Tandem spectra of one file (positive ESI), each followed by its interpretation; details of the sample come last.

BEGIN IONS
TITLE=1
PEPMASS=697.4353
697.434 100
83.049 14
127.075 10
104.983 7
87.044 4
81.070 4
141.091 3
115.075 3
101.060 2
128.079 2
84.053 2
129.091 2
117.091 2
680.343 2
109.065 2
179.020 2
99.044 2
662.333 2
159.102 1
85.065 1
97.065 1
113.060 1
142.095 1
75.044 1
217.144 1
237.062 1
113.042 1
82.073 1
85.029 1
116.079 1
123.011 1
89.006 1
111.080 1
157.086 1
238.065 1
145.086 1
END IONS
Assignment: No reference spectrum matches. No confident formula. Low-mass fragments fit 159.102 C8H15O3+, 141.091 C8H13O2+, 129.091 C7H13O2+, 127.075 C7H11O2+, 117.091 C6H13O2+, 115.075 C6H11O2+, 113.060 C6H9O2+, 109.065 C7H9O+, 101.060 C5H9O2+, 99.044 C5H7O2+, 97.065 C6H9O+, 87.044 C4H7O2+, 85.065 C5H9O+, 85.029 C4H5O2+, 83.049 C5H7O+, 81.070 C6H9+, 75.044 C3H7O2+. Elutes at 7.0 min.

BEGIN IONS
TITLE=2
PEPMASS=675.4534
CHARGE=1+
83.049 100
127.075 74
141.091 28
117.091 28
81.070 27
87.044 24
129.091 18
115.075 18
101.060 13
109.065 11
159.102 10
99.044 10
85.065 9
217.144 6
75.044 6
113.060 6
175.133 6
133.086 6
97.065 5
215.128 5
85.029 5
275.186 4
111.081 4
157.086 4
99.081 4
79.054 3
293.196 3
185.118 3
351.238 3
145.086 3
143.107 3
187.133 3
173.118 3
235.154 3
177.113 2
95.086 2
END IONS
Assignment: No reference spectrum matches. Tentative formulas, best first: C32H67O14+, score 0.40; C43H64O4P+, score 0.11. Low-mass fragments fit 159.102 C8H15O3+, 141.091 C8H13O2+, 133.086 C6H13O3+, 129.091 C7H13O2+, 127.075 C7H11O2+, 117.091 C6H13O2+, 115.075 C6H11O2+, 113.060 C6H9O2+, 109.065 C7H9O+, 101.060 C5H9O2+, 99.044 C5H7O2+, 97.065 C6H9O+, 87.044 C4H7O2+, 85.065 C5H9O+, 83.049 C5H7O+, 81.070 C6H9+, 75.044 C3H7O2+. Elutes at 6.9 min.

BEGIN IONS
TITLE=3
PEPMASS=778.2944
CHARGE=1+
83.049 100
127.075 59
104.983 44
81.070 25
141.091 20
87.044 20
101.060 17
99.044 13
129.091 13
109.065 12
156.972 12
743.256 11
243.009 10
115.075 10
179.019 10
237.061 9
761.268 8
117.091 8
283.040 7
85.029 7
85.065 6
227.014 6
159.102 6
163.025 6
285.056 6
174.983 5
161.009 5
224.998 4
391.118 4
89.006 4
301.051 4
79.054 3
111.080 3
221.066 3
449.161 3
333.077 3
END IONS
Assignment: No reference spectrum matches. No confident formula. Neutral losses: H2O + NH3 to 743.256. Low-mass fragments fit 159.102 C8H15O3+, 141.091 C8H13O2+, 129.091 C7H13O2+, 127.075 C7H11O2+, 117.091 C6H13O2+, 115.075 C6H11O2+, 109.065 C7H9O+, 101.060 C5H9O2+, 99.044 C5H7O2+, 87.044 C4H7O2+, 85.065 C5H9O+, 85.029 C4H5O2+, 83.049 C5H7O+, 81.070 C6H9+. Elutes at 7.0 min.

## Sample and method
Source given for the study: environmental samples
Instrument: Q Exactive
Preparation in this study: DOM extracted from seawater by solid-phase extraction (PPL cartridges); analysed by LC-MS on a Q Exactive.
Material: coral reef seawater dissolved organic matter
Method: Q Exactive LC-MS
Extract: solid-phase extraction (PPL)
Setting: coral reef
Data set: DOM - Curacao Coral Reef
Accession: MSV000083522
